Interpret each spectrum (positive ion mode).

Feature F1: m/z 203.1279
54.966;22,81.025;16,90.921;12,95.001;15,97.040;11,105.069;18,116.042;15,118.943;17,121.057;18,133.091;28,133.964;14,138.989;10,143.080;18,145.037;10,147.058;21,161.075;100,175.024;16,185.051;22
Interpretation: Tentative composition C10H19O4+. Some main peaks are unassigned, so the spectrum may be mixed. tR 59.6 min.

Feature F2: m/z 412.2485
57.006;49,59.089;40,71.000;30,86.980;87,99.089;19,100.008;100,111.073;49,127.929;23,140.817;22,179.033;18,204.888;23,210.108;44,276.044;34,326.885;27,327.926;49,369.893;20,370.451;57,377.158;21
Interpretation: Tentative composition C25H34NO4+. Some main peaks are unassigned, so the spectrum may be mixed. tR 59.6 min.

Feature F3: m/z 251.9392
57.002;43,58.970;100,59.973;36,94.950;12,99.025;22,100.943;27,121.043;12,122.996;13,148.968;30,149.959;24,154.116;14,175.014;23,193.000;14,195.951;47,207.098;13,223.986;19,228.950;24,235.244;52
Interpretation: No annotation. tR 59.6 min.

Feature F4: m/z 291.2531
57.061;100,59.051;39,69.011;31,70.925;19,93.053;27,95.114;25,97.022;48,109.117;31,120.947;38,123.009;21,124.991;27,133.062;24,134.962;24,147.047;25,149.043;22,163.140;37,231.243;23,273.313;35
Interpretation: Unassigned. tR 59.6 min.

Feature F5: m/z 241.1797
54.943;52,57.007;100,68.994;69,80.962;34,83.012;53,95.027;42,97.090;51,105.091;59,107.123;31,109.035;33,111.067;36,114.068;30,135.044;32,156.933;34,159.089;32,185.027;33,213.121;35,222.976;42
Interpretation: Unknown. tR 59.7 min.

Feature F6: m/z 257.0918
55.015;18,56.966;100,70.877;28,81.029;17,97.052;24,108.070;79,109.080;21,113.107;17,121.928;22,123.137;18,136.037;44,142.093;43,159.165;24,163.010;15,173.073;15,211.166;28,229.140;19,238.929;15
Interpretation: No annotation. tR 59.7 min.

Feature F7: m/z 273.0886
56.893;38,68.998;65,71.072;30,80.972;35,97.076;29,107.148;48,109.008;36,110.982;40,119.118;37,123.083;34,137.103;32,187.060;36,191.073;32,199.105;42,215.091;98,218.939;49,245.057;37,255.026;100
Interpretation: Losses from the precursor: C2H4 to 245.057. tR 59.7 min.

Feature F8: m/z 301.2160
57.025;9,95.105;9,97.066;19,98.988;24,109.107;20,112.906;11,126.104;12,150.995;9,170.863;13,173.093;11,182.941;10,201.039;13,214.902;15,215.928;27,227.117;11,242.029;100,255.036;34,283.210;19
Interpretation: Tentative composition C20H29O2+. Some main peaks are unassigned, so the spectrum may be mixed. tR 59.7 min.

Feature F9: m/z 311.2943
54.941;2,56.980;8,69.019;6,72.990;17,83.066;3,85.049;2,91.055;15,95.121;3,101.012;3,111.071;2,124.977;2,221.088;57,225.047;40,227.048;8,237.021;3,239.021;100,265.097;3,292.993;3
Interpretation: Tentative composition C20H39O2+. Some main peaks are unassigned, so the spectrum may be mixed. tR 59.7 min.

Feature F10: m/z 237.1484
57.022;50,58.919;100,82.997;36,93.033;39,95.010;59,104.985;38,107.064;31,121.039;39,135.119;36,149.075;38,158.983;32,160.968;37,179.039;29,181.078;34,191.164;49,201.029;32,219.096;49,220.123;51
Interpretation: Not annotated. tR 59.7 min.

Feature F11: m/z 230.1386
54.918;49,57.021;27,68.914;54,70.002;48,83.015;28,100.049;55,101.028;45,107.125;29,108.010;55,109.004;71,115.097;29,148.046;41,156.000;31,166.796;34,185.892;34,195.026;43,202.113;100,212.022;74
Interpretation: Tentative composition C11H20NO4+. Some main peaks are unassigned, so the spectrum may be mixed. tR 59.7 min.

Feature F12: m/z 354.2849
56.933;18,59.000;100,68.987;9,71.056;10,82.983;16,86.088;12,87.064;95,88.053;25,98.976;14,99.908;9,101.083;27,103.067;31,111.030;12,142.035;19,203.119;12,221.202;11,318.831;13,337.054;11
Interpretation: No annotation. tR 59.7 min.

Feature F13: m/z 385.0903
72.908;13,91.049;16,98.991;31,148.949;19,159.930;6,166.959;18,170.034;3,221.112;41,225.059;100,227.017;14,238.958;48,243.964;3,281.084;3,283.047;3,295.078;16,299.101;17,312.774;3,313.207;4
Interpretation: Likely siloxane background ion. This scan alone may not settle the call. (p = 0.93). tR 59.7 min.

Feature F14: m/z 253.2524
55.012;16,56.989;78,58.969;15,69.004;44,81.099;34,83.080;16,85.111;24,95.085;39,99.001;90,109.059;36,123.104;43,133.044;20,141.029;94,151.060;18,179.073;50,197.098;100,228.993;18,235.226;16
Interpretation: Unassigned. tR 59.7 min.

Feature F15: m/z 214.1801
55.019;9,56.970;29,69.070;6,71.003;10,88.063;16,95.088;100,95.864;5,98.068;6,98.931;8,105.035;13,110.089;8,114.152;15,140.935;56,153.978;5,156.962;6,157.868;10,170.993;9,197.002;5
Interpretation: Tentative composition C12H24NO2+. Some main peaks are unassigned, so the spectrum may be mixed. tR 59.7 min.

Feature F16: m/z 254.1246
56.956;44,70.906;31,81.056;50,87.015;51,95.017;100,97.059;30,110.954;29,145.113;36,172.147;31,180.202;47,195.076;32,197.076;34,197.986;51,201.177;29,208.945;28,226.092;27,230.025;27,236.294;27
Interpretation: Losses from the precursor: C2H4 to 226.092. tR 59.7 min.

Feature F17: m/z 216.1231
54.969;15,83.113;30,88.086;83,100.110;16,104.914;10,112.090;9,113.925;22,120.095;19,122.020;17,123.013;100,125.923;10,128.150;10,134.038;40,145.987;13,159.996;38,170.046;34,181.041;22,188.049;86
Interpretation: Tentative composition C10H18NO4+. Some main peaks are unassigned, so the spectrum may be mixed. tR 59.7 min.

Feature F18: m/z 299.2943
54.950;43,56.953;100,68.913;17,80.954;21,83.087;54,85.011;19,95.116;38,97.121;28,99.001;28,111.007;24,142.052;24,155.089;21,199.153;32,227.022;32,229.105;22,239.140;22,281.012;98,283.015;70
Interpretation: Tentative composition C19H39O2+. tR 59.7 min.

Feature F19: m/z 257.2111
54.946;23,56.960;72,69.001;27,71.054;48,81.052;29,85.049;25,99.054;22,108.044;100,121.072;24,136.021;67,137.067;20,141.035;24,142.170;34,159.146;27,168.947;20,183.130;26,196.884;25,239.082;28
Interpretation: Unassigned. tR 59.7 min.

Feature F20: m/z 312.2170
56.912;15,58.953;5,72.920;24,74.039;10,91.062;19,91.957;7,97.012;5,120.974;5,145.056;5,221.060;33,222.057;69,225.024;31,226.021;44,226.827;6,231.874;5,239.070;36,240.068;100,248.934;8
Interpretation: Tentative composition C17H30NO4+. Some main peaks are unassigned, so the spectrum may be mixed. tR 59.7 min.

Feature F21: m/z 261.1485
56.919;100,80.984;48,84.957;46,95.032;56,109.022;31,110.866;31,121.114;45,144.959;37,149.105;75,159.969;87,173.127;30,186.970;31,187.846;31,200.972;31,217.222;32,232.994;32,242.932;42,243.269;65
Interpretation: Not annotated. tR 59.8 min.

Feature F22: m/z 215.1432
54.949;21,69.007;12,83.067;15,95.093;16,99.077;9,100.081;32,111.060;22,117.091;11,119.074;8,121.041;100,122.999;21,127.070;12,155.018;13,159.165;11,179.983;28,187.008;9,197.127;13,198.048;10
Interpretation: Unknown. tR 59.8 min.

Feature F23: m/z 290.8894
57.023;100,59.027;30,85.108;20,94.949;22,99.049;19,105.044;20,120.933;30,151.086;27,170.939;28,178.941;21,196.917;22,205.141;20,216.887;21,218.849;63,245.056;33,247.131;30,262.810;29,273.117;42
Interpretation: Not annotated. tR 59.8 min.

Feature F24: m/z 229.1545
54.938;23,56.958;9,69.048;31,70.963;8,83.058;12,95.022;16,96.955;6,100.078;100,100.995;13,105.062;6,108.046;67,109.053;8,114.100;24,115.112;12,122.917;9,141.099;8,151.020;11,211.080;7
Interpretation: Tentative composition C11H21N2O3+. This scan alone may not settle the call. Some main peaks are unassigned, so the spectrum may be mixed. tR 59.8 min.

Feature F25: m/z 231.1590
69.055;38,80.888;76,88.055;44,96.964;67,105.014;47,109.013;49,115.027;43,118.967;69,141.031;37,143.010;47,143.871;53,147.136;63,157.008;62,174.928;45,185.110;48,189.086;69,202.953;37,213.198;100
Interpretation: Tentative composition C12H23O4+. This scan alone may not settle the call. tR 59.8 min.

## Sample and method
Organism or sample type: Homo sapiens
Acquired on: Orbitrap Eclipse
Material: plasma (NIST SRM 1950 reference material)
Method: MS/MS in quadrupole linear ion trap
Dataset: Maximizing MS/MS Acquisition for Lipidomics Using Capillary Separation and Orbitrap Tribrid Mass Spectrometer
